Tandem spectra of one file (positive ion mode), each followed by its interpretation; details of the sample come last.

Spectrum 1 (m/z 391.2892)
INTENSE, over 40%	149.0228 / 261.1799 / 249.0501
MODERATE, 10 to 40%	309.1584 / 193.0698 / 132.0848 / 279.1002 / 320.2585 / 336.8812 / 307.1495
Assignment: Tentative composition C24H39O4+. A better scan would help confirm this. Much of the strong signal is not assigned to this ion. Retention time: 2.4 min.

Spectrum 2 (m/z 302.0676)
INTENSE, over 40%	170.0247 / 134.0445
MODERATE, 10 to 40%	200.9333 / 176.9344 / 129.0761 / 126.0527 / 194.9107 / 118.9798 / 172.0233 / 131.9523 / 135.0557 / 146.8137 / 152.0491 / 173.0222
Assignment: Tentatively 2-Chloroadenosine, Nc1nc(Cl)nc2c1ncn2C1OC(CO)C(O)C1O or a related isomer (C10H12ClN5O4, [M+H]+). (p = 0.57). Retention time: 2.7 min.
Chance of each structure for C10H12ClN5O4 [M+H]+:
2-Chloroadenosine, Nc1nc(Cl)nc2c1ncn2C1OC(CO)C(O)C1O 33%
9-(b-Arabinofuranosyl)-8-chloroadenine, Nc1ncnc2c1nc(Cl)n2C1OC(CO)C(O)C1O 11%
none of these 56%
Peak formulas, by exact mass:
129.0761 C4H9N4O+ (C6H4ClNO3 lost)
173.0222 C5H6ClN4O+ (C5H7NO3 lost)

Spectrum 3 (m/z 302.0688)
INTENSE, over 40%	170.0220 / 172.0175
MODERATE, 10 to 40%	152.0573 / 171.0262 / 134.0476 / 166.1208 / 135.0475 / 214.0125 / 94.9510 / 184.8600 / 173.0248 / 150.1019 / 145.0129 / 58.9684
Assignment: Tentatively 2-Chloroadenosine, Nc1nc(Cl)nc2c1ncn2C1OC(CO)C(O)C1O or a related isomer (C10H12ClN5O4, [M+H]+). (p = 0.57). Retention time: 2.8 min.
Chance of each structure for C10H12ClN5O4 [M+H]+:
2-Chloroadenosine, Nc1nc(Cl)nc2c1ncn2C1OC(CO)C(O)C1O 33%
9-(b-Arabinofuranosyl)-8-chloroadenine, Nc1ncnc2c1nc(Cl)n2C1OC(CO)C(O)C1O 5%
none of these 62%
Peak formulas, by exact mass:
58.9684 C2Cl+
94.9510 CClO3+
150.1019 C8H12N3+ (C2HClN2O4 lost)
170.0220 C5H5ClN5+ (C5H8O4 lost)
172.0175 C7H7ClNO2+ (C3H6N4O2 lost)
214.0125 C6H5ClN5O2+ (C4H8O2 lost)

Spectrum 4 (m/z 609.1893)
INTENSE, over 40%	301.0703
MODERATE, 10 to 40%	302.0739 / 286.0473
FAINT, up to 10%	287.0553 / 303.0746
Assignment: Tentative composition C28H33O15+. (p = 0.55). Retention time: 3.4 min.
Peak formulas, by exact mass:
287.0553 C15H11O6+
301.0703 C16H13O6+

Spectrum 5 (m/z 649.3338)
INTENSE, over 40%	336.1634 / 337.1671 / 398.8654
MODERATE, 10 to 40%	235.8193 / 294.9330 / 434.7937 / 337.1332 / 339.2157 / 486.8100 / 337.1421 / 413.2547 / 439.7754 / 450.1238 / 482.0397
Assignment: Tentatively Citalopram, CN(C)CCCC1(c2ccc(F)cc2)OCc2cc(C#N)ccc21 (C20H21FN2O, [2M+H]+). This ion alone may not settle the call. (p = 0.57). Retention time: 3.6 min.
Peak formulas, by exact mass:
450.1238 C29H18F2NO2+ (C11H25N3 lost)

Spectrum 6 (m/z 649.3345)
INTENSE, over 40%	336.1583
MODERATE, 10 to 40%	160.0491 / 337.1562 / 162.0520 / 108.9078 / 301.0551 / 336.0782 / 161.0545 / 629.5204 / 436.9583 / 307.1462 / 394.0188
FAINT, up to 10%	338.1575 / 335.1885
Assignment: Tentatively Citalopram, CN(C)CCCC1(c2ccc(F)cc2)OCc2cc(C#N)ccc21 or a related isomer (C20H21FN2O, [2M+H]+). This ion alone may not settle the call. (p = 0.57). Retention time: 3.8 min.
Peak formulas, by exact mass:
160.0491 C8H6N3O+

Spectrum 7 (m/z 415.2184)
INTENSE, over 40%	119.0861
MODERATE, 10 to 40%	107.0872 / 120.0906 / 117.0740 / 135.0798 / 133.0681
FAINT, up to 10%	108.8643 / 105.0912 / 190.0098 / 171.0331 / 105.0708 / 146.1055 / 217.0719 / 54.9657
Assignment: Tentative composition C24H32ClN2O2+. A better scan would help confirm this. (p = 0.75). Retention time: 5.2 min.
Peak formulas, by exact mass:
105.0708 C8H9+
105.0912 C5H13O2+
119.0861 C9H11+
135.0798 C9H11O+
171.0331 C7H8ClN2O+
217.0719 C9H14ClN2O2+ (C15H18 lost)

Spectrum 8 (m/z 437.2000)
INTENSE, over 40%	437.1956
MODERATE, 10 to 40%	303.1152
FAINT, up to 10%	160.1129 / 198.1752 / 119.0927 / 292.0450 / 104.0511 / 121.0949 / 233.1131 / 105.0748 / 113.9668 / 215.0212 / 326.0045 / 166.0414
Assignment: Tentative composition C24H31ClN2NaO2+. This ion alone may not settle the call. Retention time: 5.2 min.

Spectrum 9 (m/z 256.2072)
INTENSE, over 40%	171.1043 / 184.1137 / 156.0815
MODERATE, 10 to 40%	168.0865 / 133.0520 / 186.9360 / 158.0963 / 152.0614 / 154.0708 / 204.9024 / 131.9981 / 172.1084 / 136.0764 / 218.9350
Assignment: Tentative composition C18H26N+. Much of the strong signal is not assigned to this ion. Retention time: 5.8 min.

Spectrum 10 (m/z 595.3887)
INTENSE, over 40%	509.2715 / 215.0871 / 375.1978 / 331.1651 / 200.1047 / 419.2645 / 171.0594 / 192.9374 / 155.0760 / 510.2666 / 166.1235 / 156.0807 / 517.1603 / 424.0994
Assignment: Tentative composition C33H55O9+. A better scan would help confirm this. Retention time: 6.2 min.

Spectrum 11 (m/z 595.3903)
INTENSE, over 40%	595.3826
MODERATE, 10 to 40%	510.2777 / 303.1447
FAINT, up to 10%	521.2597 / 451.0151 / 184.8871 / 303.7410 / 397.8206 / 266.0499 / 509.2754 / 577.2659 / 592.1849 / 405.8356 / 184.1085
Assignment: Tentative composition C33H55O9+. A better scan would help confirm this. Retention time: 6.2 min.

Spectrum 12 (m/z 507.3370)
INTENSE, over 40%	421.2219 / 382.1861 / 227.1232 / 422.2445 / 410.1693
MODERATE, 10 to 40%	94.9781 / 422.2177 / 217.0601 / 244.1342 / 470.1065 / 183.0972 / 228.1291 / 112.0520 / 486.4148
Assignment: Tentative composition C29H47O7+. A better scan would help confirm this. Retention time: 6.2 min.

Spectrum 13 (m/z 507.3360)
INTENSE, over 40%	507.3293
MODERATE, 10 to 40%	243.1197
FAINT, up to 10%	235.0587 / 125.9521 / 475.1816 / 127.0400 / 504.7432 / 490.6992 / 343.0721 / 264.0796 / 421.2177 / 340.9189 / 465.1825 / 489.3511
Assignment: Tentative composition C29H47O7+. A better scan would help confirm this. Retention time: 6.2 min.

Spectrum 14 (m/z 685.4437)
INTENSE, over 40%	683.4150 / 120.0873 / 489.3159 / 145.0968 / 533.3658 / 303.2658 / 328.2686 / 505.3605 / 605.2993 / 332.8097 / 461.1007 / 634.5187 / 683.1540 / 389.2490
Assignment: Tentative composition C42H63NaO4P+. This ion alone may not settle the call. Retention time: 7.4 min.

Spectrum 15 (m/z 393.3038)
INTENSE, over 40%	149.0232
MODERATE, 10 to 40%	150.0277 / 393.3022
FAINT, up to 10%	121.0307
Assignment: Likely formula C22H42O4 ([M+Na]+, ion C22H42NaO4+). Retention time: 8.0 min.

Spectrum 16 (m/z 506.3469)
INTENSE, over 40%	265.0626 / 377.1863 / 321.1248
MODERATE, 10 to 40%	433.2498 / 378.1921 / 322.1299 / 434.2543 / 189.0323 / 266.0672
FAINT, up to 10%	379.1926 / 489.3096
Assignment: Tentatively bis(2,4-ditert-butylphenyl) methyl phosphate, COP(=O)(Oc1ccc(C(C)(C)C)cc1C(C)(C)C)Oc1ccc(C(C)(C)C)cc1C(C)(C)C (C29H45O4P, [M+NH4]+). (p = 0.60). Retention time: 8.1 min.
Chance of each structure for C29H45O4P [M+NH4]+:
bis(2,4-ditert-butylphenyl) methyl phosphate, COP(=O)(Oc1ccc(C(C)(C)C)cc1C(C)(C)C)Oc1ccc(C(C)(C)C)cc1C(C)(C)C 60%
none of these 40%
Peak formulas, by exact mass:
321.1248 C17H22O4P+ (C12H27N lost)
377.1863 C21H30O4P+ (C8H19N lost)
433.2498 C25H38O4P+ (C4H11N lost)
489.3096 C29H46O4P+ (NH3 lost)

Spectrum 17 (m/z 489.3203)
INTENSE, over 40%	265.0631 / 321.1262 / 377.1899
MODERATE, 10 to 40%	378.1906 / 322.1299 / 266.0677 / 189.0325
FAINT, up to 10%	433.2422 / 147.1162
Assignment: Likely formula C29H45O4P ([M+H]+, ion C29H46O4P+). Likely class: Organic phosphoric acids and derivatives. (p = 0.92). Retention time: 8.1 min.
Chance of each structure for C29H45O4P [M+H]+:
bis(2,4-ditert-butylphenyl) methyl phosphate, COP(=O)(Oc1ccc(C(C)(C)C)cc1C(C)(C)C)Oc1ccc(C(C)(C)C)cc1C(C)(C)C 30%
Cc1cc(C(C)(C)C)c(OP(=O)(O)Oc2ccc(C(C)(C)C)cc2C(C)(C)C)c(C(C)(C)C)c1 (in silico) 8%
none of these 62%
Peak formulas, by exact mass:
147.1162 C11H15+
321.1262 C17H22O4P+ (C12H24 lost)
377.1899 C21H30O4P+ (C8H16 lost)

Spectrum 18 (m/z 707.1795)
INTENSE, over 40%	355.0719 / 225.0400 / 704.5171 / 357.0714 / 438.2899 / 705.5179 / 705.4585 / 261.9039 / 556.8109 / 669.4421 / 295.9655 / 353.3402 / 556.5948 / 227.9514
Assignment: Tentative composition C30H36NaO18+. Retention time: 8.2 min.

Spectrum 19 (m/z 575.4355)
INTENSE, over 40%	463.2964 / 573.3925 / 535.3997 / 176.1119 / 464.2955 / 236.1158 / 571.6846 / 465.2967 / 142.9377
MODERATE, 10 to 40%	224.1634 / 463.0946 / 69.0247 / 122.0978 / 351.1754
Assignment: Tentative composition C33H60NaO6+. A better scan would help confirm this. Much of the strong signal is not assigned to this ion. Retention time: 8.4 min.

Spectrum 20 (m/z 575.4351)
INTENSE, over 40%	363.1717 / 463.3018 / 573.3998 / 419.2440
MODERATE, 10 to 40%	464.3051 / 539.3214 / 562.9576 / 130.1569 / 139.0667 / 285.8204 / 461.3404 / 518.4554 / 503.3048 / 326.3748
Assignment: Tentative composition C33H60NaO6+. A better scan would help confirm this. Much of the strong signal is not assigned to this ion. Retention time: 8.5 min.

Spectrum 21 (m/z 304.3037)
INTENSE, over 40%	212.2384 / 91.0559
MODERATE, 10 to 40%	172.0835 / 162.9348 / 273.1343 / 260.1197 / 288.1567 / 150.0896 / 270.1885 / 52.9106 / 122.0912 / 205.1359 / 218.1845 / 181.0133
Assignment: Tentative composition C21H38N+. A better scan would help confirm this. Much of the strong signal is not assigned to this ion. Retention time: 8.6 min.

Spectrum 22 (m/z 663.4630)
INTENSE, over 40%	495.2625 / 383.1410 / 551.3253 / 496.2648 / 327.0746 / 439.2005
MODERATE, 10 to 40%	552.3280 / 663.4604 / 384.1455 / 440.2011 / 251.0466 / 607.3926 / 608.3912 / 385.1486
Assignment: Likely Tris(2,4-di-tert-butylphenyl)phosphate, CC(C)(C)c1ccc(OP(=O)(Oc2ccc(C(C)(C)C)cc2C(C)(C)C)Oc2ccc(C(C)(C)C)cc2C(C)(C)C)c(C(C)(C)C)c1 (C42H63O4P, [M+H]+). Likely class: Organic phosphoric acids and derivatives. (p = 0.79). Retention time: 8.9 min.
Chance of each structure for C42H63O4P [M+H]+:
Tris(2,4-di-tert-butylphenyl)phosphate, CC(C)(C)c1ccc(OP(=O)(Oc2ccc(C(C)(C)C)cc2C(C)(C)C)Oc2ccc(C(C)(C)C)cc2C(C)(C)C)c(C(C)(C)C)c1 79%
none of these 21%
Peak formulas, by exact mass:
327.0746 C18H16O4P+
383.1410 C22H24O4P+
439.2005 C26H32O4P+
495.2625 C30H40O4P+ (C12H24 lost)
551.3253 C34H48O4P+ (C8H16 lost)
607.3926 C38H56O4P+ (C4H8 lost)

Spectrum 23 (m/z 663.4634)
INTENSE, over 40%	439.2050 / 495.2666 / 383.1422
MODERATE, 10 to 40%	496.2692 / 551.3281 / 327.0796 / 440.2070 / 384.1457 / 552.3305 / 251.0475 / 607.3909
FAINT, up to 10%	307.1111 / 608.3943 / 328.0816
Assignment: Likely Tris(2,4-di-tert-butylphenyl)phosphate, CC(C)(C)c1ccc(OP(=O)(Oc2ccc(C(C)(C)C)cc2C(C)(C)C)Oc2ccc(C(C)(C)C)cc2C(C)(C)C)c(C(C)(C)C)c1 (C42H63O4P, [M+H]+). Likely class: Organic phosphoric acids and derivatives. (p = 0.82). Retention time: 9.0 min.
Chance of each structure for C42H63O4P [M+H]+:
Tris(2,4-di-tert-butylphenyl)phosphate, CC(C)(C)c1ccc(OP(=O)(Oc2ccc(C(C)(C)C)cc2C(C)(C)C)Oc2ccc(C(C)(C)C)cc2C(C)(C)C)c(C(C)(C)C)c1 82%
none of these 18%
Peak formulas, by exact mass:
383.1422 C22H24O4P+
439.2050 C26H32O4P+
495.2666 C30H40O4P+ (C12H24 lost)
551.3281 C34H48O4P+ (C8H16 lost)
607.3909 C38H56O4P+ (C4H8 lost)

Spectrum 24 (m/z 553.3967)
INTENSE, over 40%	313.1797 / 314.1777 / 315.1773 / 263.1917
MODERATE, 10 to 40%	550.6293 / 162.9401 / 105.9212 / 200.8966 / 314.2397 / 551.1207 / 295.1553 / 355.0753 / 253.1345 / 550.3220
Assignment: Tentative composition C30H58NaO5S+. A better scan would help confirm this. Much of the strong signal is not assigned to this ion. Retention time: 9.0 min.

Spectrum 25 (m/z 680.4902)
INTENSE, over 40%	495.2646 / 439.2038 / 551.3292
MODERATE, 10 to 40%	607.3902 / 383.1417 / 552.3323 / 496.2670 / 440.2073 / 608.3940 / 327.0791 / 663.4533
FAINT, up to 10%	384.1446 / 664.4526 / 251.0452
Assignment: Likely Tris(2,4-di-tert-butylphenyl)phosphate, CC(C)(C)c1ccc(OP(=O)(Oc2ccc(C(C)(C)C)cc2C(C)(C)C)Oc2ccc(C(C)(C)C)cc2C(C)(C)C)c(C(C)(C)C)c1 (C42H63O4P, [M+NH4]+). Likely class: Organic phosphoric acids and derivatives. (p = 0.84). Retention time: 9.0 min.
Chance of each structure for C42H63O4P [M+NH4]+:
Tris(2,4-di-tert-butylphenyl)phosphate, CC(C)(C)c1ccc(OP(=O)(Oc2ccc(C(C)(C)C)cc2C(C)(C)C)Oc2ccc(C(C)(C)C)cc2C(C)(C)C)c(C(C)(C)C)c1 84%
none of these 16%
Peak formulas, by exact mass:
251.0452 C12H12O4P+
383.1417 C22H24O4P+
439.2038 C26H32O4P+
495.2646 C30H40O4P+ (C12H27N lost)
551.3292 C34H48O4P+ (C8H19N lost)
607.3902 C38H56O4P+ (C4H11N lost)
663.4533 C42H64O4P+ (NH3 lost)
664.4526 C41H63NO4P+ (CH4 lost)

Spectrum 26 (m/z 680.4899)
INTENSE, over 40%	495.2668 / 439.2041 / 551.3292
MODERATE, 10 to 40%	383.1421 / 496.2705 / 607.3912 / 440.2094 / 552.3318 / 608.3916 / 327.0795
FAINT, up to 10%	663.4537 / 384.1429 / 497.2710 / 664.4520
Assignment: Likely Tris(2,4-di-tert-butylphenyl)phosphate, CC(C)(C)c1ccc(OP(=O)(Oc2ccc(C(C)(C)C)cc2C(C)(C)C)Oc2ccc(C(C)(C)C)cc2C(C)(C)C)c(C(C)(C)C)c1 (C42H63O4P, [M+NH4]+). Likely class: Organic phosphoric acids and derivatives. (p = 0.85). Retention time: 9.1 min.
Chance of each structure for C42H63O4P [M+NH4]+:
Tris(2,4-di-tert-butylphenyl)phosphate, CC(C)(C)c1ccc(OP(=O)(Oc2ccc(C(C)(C)C)cc2C(C)(C)C)Oc2ccc(C(C)(C)C)cc2C(C)(C)C)c(C(C)(C)C)c1 85%
none of these 15%
Peak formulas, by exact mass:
383.1421 C22H24O4P+
439.2041 C26H32O4P+
495.2668 C30H40O4P+ (C12H27N lost)
551.3292 C34H48O4P+ (C8H19N lost)
607.3912 C38H56O4P+ (C4H11N lost)
663.4537 C42H64O4P+ (NH3 lost)
664.4520 C41H63NO4P+ (CH4 lost)

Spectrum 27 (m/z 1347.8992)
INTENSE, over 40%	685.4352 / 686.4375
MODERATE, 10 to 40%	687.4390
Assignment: Composition C84H126NaO8P2+; not identified further. This ion alone may not settle the call. Much of the strong signal is not assigned to this ion. Retention time: 9.2 min.

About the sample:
Acquired on: maXis
Extract: methanol
Run type: standard
Dose: 10 µM
Dataset: NIH Pharmacologically Active Library
MassIVE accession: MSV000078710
